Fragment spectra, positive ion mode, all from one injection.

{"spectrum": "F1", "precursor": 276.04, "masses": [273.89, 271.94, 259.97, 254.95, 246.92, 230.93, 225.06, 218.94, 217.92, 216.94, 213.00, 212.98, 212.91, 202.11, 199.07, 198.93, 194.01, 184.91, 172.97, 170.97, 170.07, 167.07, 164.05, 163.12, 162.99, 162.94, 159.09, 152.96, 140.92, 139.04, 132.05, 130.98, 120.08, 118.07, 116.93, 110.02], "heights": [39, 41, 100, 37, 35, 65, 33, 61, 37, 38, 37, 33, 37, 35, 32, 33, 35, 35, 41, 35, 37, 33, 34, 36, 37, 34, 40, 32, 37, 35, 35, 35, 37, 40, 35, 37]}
Ion formula C10H11N3NaO3S+; adduct and structure open. Another ion of the same compound would help confirm this. Elutes at 3.4 min.

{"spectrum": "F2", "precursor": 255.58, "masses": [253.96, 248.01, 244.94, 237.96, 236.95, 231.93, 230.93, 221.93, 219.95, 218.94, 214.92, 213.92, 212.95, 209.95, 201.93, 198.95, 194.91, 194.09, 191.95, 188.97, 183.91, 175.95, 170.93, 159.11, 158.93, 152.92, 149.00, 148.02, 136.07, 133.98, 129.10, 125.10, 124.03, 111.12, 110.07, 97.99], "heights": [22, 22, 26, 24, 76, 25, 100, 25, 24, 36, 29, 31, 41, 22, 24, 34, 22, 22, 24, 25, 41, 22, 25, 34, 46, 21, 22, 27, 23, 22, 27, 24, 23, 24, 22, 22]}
Likely inorganic or metal-containing ion. Confidence 0.65. Elutes at 2.5 min.

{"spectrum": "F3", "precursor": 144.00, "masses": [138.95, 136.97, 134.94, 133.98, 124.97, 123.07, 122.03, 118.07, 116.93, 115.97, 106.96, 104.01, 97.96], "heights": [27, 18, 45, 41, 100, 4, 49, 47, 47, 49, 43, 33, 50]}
Likely inorganic or metal-containing ion. Confidence 0.65. Elutes at 3.3 min.

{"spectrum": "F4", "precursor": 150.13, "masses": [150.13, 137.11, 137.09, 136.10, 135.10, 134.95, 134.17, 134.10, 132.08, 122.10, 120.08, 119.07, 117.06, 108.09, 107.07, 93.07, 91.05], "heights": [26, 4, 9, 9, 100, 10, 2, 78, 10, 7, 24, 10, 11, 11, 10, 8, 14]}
Ion formula C10H16N+; adduct and structure open. Elutes at 3.5 min.

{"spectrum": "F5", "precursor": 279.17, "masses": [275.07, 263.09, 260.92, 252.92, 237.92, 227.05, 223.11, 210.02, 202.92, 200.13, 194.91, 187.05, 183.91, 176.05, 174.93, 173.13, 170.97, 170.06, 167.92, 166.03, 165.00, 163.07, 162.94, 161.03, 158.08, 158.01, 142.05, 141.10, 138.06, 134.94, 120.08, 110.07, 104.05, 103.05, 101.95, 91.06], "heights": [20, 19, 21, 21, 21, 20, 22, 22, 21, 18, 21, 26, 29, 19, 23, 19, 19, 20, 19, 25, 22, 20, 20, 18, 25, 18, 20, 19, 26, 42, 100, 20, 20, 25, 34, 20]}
Tentative composition C15H23N2O3+. A better scan would help confirm this. Elutes at 3.2 min.

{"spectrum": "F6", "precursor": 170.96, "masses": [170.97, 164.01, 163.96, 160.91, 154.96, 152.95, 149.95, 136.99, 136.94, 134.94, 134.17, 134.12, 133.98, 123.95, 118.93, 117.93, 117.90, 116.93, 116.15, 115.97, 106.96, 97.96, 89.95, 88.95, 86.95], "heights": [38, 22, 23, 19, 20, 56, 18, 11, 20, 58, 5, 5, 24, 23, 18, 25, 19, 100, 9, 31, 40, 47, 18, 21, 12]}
Likely inorganic or metal-containing ion. Confidence 0.65. Elutes at 2.4 min.

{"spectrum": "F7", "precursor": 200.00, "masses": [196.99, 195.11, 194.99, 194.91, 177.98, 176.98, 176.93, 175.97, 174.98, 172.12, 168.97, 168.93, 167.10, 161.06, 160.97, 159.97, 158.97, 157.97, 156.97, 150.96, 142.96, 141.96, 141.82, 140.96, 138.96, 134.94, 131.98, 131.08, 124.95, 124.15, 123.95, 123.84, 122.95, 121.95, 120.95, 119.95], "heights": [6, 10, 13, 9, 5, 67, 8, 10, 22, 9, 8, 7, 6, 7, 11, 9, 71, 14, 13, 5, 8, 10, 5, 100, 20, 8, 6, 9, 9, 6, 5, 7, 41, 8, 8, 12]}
Likely inorganic or metal-containing ion. Confidence 0.80. Elutes at 3.3 min.

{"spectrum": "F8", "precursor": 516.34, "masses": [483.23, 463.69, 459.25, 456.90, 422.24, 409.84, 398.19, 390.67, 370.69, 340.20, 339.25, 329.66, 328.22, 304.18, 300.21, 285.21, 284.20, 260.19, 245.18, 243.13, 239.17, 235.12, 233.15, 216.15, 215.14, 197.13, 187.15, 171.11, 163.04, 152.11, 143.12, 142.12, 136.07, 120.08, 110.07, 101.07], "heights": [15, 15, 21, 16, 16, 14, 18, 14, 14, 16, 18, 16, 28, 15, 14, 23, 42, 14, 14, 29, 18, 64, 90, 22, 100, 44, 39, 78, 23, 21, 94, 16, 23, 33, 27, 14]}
C24H46N5O7+; most likely C24H45N5O7 as [M+H]+. No structure assigned. Class: Carboxylic acids and derivatives. A better scan would help confirm this. Confidence 0.88. Elutes at 3.8 min.

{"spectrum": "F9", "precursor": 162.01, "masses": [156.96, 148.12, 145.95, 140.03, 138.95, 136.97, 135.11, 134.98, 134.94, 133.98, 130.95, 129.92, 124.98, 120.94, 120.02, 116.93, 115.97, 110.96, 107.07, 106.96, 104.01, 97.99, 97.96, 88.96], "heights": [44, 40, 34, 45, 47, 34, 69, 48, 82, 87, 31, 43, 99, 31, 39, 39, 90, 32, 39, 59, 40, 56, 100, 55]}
Likely inorganic or metal-containing ion. Confidence 0.65. Elutes at 4.0 min.

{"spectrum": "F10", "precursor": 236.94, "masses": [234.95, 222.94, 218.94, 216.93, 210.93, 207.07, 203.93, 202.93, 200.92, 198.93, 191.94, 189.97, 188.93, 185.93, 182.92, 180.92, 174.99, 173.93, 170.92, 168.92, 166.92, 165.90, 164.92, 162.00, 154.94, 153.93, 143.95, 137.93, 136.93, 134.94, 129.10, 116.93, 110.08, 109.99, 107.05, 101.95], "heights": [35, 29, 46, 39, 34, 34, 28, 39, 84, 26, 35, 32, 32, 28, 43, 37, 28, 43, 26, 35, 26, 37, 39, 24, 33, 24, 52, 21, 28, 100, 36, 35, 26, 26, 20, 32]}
Likely inorganic or metal-containing ion. Confidence 0.65. Elutes at 2.4 min.

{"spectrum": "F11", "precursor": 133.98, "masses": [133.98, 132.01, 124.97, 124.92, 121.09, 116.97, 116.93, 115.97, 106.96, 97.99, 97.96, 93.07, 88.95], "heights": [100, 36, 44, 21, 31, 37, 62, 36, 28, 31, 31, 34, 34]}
Likely inorganic or metal-containing ion. Confidence 0.80. Elutes at 3.9 min.

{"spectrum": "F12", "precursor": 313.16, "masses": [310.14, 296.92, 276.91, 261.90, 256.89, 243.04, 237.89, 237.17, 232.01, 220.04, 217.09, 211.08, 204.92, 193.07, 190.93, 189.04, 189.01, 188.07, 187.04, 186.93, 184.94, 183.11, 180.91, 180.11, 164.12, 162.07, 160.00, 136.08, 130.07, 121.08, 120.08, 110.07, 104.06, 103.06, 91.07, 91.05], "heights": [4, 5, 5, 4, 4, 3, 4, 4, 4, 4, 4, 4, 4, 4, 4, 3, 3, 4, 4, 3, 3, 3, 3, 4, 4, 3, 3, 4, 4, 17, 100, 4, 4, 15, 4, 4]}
Tentatively Phe-Phe, NC(Cc1ccccc1)C(=O)NC(Cc1ccccc1)C(=O)O or a related isomer (C18H20N2O3, [M+H]+). Confidence 0.56. Elutes at 3.3 min.
Ranked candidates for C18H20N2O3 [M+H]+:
Phe-Phe, NC(Cc1ccccc1)C(=O)NC(Cc1ccccc1)C(=O)O (0.56)
not listed (0.44)

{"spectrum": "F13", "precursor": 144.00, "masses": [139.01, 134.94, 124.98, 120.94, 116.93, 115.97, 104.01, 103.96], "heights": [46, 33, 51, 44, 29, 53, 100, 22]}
Likely inorganic or metal-containing ion. Confidence 0.80. Elutes at 2.7 min.

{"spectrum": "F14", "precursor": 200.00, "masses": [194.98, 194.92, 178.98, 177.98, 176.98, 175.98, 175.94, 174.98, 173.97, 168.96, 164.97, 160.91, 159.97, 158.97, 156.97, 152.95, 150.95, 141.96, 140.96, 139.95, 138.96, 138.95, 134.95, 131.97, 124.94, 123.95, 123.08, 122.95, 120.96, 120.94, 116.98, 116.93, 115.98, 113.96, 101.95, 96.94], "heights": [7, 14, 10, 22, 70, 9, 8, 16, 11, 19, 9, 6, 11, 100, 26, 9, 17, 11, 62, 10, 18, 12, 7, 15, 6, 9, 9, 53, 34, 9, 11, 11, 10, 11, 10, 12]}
Likely inorganic or metal-containing ion. Confidence 0.80. Elutes at 3.9 min.

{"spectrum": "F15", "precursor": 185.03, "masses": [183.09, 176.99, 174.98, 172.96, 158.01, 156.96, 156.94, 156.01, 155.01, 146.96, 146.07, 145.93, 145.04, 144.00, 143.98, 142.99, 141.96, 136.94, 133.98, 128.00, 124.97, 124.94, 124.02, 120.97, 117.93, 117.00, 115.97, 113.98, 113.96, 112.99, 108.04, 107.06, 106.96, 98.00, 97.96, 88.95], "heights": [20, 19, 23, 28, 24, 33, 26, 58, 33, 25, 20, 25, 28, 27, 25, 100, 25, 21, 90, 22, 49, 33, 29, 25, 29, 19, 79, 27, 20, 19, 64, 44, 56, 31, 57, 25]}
Likely inorganic or metal-containing ion. Confidence 0.65. Elutes at 3.4 min.

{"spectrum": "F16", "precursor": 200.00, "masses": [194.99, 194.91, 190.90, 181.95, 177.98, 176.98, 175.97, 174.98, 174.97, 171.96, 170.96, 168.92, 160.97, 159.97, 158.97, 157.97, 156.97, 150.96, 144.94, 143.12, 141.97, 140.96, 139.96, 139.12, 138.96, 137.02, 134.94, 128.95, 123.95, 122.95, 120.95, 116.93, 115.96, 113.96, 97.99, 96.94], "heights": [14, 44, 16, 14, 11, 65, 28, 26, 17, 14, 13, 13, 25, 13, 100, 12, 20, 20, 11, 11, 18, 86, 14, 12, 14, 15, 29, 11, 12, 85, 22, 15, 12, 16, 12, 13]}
Likely inorganic or metal-containing ion. Confidence 0.80. Elutes at 2.7 min.

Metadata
Species: Homo sapiens
Acquired on: maXis
Method: maXis qTOF, positive mode
Extract: ethyl acetate then methanol
Clinical group: cystic fibrosis
Material: sputum
Study: 4y longitudinal
